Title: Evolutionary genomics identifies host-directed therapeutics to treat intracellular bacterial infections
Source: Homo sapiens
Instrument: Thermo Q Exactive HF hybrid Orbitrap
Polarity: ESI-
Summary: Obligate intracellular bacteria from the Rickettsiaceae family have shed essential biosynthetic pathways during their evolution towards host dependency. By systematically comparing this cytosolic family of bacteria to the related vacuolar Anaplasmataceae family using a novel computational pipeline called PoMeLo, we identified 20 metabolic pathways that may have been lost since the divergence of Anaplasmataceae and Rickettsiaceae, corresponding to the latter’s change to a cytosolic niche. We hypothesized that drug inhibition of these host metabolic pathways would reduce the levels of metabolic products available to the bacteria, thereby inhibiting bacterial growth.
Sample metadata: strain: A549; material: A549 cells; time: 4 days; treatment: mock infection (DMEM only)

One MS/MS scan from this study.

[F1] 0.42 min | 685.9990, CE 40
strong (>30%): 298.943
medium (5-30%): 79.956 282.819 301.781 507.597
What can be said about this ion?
Likely inorganic or metal-containing ion. Estimated probability 0.65.
